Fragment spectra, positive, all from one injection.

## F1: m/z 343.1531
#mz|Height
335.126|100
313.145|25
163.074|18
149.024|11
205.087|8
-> Ion formula probably C20H23O5+. A better scan would help confirm this. Some main peaks are unassigned, so the spectrum may be mixed. Retention time: 63 s.

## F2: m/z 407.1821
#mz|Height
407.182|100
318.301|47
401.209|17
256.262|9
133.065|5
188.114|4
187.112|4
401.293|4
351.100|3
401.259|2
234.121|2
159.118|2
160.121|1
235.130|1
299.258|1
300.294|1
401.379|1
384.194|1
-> The ion is C23H28NaO5+. This ion alone may not settle the call. Retention time: 60 s.

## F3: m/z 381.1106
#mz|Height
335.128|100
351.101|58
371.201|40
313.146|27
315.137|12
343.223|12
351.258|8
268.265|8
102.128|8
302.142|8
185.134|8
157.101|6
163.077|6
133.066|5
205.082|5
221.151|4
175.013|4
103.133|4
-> Mass differences fit CH2O to 351.101. Fragments with one fitting formula: 157.101 C12H13+, 102.128 C6H16N+. Retention time: 63 s.

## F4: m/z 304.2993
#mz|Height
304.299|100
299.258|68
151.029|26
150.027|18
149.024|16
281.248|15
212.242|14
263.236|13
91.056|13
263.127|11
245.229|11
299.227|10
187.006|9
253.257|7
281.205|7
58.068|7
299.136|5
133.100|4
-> Ion formula probably C21H38N+. Some main peaks are unassigned, so the spectrum may be mixed. Retention time: 62 s.

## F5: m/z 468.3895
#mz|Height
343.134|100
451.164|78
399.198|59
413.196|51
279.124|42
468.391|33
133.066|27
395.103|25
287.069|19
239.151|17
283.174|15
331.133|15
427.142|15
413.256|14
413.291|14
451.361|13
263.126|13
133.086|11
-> Ion formula probably C24H54NO7+. The call may need more than this one scan. Some main peaks are unassigned, so the spectrum may be mixed. Retention time: 55 s.

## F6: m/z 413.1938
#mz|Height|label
343.132|100|
399.196|63|
133.065|48|C9H9O+
413.197|30|C22H30NaO6+ (precursor)
279.124|24|C15H19O5+ (loss of C7H11NaO)
287.070|16|
163.076|14|C10H11O2+
115.077|11|
227.046|10|
399.253|9|
263.127|7|
119.087|6|C9H11+
283.111|5|
175.017|3|
395.185|3|
299.160|3|
360.181|3|
135.079|2|
-> Ion formula probably C22H30NaO6+. (p = 0.57). Retention time: 54 s.

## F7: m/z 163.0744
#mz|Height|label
163.076|100|C10H11O2+ (precursor)
105.034|58|C7H5O+ (loss of C3H6O)
53.042|32|
77.039|10|C6H5+ (loss of C4H6O2)
51.025|6|
95.051|3|
91.057|2|
50.019|2|
81.032|2|
51.034|1|
-> The ion is C10H11O2+. A better scan would help confirm this. (p = 0.93). Retention time: 57 s.
Structure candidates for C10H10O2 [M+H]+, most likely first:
- Allyl benzoate, C=CCOC(=O)c1ccccc1 0.14
- 2-(oxiran-2-yl)-1-phenylethanone, O=C(CC1CO1)c1ccccc1 0.05
- not listed 0.81

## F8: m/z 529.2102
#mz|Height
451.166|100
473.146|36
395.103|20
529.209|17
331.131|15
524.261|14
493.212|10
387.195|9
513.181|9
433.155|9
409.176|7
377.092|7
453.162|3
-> Mass differences fit C4H8 to 473.146, C6H6 to 451.166. Ranked ion formulas (unconfirmed): C32H30N2NaO4+ (score 0.45, explains 87%). Retention time: 51 s.

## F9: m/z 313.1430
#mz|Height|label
149.023|100|C8H5O3+ (loss of C11H16O)
91.055|66|C7H7+
205.086|29|C12H13O3+ (loss of C7H8O)
313.144|23|C19H21O4+ (precursor)
304.302|14|
299.258|5|
239.068|2|
-> Likely Benzyl butyl phthalate, CCCCOC(=O)c1ccccc1C(=O)OCc1ccccc1 or a close isomer (C19H20O4, [M+H]+). Likely class: Benzene and substituted derivatives. (p = 0.81). Retention time: 62 s.
Structure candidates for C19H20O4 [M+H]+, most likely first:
- Benzyl butyl phthalate, CCCCOC(=O)c1ccccc1C(=O)OCc1ccccc1 0.45
- not listed 0.55

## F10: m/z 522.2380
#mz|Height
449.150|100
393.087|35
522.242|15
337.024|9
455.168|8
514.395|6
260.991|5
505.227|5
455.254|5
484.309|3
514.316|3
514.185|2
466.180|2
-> Ranked ion formulas (unconfirmed): C23H40NO10S+ (score 0.17, explains 64%). Retention time: 53 s.

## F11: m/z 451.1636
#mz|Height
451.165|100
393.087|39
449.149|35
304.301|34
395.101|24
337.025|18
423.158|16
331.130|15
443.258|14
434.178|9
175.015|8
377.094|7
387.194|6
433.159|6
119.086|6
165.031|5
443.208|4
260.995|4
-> Mass differences fit C4H8 to 395.101. Fragments with one fitting formula: 119.086 C9H11+. Retention time: 52 s.

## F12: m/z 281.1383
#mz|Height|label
230.249|100|
133.065|90|C9H9O+ (loss of C6H12O4)
135.081|72|C9H11O+ (loss of C6H10O4)
281.139|35|C15H21O5+ (precursor)
151.029|12|
150.026|11|
69.035|11|C4H5O+
107.086|10|C8H11+ (loss of C7H10O5)
149.023|8|C8H5O3+ (loss of C7H16O2)
147.066|7|C6H11O4+ (loss of C9H10O)
129.055|6|C6H9O3+ (loss of C9H12O2)
212.238|6|
119.087|4|
105.070|3|
85.030|2|
57.037|2|
83.051|2|
-> The ion is C15H21O5+. (p = 0.99). Retention time: 49 s.

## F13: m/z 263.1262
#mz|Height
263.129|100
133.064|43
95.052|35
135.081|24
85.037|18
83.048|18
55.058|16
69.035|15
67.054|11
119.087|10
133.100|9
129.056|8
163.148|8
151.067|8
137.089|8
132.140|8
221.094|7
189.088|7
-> Ion formula probably C15H19O4+. A better scan would help confirm this. Retention time: 62 s.

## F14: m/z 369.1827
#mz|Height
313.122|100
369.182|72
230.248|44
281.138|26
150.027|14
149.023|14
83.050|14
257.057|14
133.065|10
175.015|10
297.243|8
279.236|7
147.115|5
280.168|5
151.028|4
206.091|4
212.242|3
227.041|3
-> Ion formula probably C21H25N2O4+. A better scan would help confirm this. Some main peaks are unassigned, so the spectrum may be mixed. Retention time: 49 s.

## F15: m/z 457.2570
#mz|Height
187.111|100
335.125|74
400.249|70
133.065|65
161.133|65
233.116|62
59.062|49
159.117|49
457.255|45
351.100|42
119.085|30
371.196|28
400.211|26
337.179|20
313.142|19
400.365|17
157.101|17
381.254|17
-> Fragments with one fitting formula: 161.133 C12H17+, 159.117 C12H15+, 157.101 C12H13+, 119.085 C9H11+. Retention time: 63 s.

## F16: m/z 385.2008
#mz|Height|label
133.065|100|C9H9O+
301.141|63|
251.128|34|C14H19O4+ (loss of C9H10O)
385.200|5|C23H29O5+ (precursor)
235.132|3|
-> Ion C23H29O5+, likely [M+H]+ of C23H28O5; structure open. (p = 0.82). Retention time: 57 s.

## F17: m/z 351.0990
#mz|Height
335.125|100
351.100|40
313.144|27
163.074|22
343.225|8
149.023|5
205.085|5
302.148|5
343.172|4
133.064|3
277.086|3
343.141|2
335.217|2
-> The ion is C19H20KO4+. This ion alone may not settle the call. Some main peaks are unassigned, so the spectrum may be mixed. Retention time: 63 s.

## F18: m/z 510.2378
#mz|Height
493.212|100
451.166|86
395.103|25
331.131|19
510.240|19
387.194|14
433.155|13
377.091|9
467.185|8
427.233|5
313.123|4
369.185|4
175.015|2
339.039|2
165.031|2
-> Mass differences fit NH3 to 493.212, C3H9N to 451.166. Retention time: 50 s.

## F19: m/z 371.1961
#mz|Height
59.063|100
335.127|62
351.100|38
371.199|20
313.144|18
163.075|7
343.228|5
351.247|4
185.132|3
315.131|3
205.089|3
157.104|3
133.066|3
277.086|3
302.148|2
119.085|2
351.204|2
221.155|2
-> The ion is C21H27N2O4+. This ion alone may not settle the call. Some main peaks are unassigned, so the spectrum may be mixed. Retention time: 63 s.

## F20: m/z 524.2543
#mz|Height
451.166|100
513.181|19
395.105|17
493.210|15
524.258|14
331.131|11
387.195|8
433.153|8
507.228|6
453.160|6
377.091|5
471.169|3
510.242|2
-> Mass differences fit CH5N to 493.210. Ranked ion formulas (unconfirmed): C32H34N3O4+ (score 0.37, explains 67%). Retention time: 50 s.

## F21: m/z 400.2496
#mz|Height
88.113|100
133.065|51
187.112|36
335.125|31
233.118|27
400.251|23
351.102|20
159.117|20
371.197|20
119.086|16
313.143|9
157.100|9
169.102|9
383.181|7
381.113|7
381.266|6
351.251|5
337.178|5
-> Ranked ion formulas (unconfirmed): C24H34NO4+ (score 0.56, explains 58%). If C24H34NO4+: fragments: 313.143 C19H21O4+, 233.118 C14H17O3+, 187.112 C13H15O+, 169.102 C13H13+, 159.117 C12H15+, 157.100 C12H13+, 133.065 C9H9O+, 119.086 C9H11+, 88.113 C5H14N+. Retention time: 63 s.

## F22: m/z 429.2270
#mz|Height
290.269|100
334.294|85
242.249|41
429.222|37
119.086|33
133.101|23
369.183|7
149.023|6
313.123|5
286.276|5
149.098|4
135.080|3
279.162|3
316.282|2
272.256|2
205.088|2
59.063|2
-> Ion formula probably C25H33O6+. A better scan would help confirm this. Some main peaks are unassigned, so the spectrum may be mixed. Retention time: 47 s.

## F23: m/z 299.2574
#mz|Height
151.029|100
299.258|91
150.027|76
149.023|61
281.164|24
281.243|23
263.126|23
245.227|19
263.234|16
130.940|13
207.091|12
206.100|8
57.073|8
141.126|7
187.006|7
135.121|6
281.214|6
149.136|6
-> Ion formula probably C18H35O3+. A better scan would help confirm this. Some main peaks are unassigned, so the spectrum may be mixed. Retention time: 62 s.

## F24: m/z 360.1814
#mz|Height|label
163.076|100|C10H11O2+ (loss of C10H15NO3)
343.156|15|C20H23O5+ (loss of NH3)
105.034|11|C7H5O+
360.178|3|C20H26NO5+ (precursor)
-> Tentatively Di(propylene glycol) dibenzoate, CC(COCC(C)OC(=O)c1ccccc1)OC(=O)c1ccccc1 or a related isomer (C20H22O5, [M+NH4]+). (p = 0.64). Retention time: 54 s.
Structure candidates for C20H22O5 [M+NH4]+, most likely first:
- Di(propylene glycol) dibenzoate, CC(COCC(C)OC(=O)c1ccccc1)OC(=O)c1ccccc1 0.29
- 2-(2-benzoyloxypropoxy)propyl benzoate, CC(COC(=O)c1ccccc1)OCC(C)OC(=O)c1ccccc1 0.10
- 2-(1-benzoyloxypropan-2-yloxy)propyl benzoate, CC(COC(=O)c1ccccc1)OC(C)COC(=O)c1ccccc1 0.08
- 3-(3-benzoyloxypropoxy)propyl benzoate, O=C(OCCCOCCCOC(=O)c1ccccc1)c1ccccc1 0.07
- not listed 0.46

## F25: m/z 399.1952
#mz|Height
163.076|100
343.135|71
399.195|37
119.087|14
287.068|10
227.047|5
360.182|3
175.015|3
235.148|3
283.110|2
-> Ranked ion formulas (unconfirmed): C27H27O3+ (score 0.55, explains 71%); C19H31N2O5S+ (score 0.23, explains 85%). If C27H27O3+: assigned ions: 343.135 C23H19O3+, 163.076 C10H11O2+, 119.087 C9H11+. Retention time: 54 s.

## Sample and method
Sample metadata: run type: pooled QC
Data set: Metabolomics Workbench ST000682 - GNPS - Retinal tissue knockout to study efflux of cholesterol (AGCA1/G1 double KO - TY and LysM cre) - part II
Keywords: Metabolomics Workbench, ST000682, MS analysis
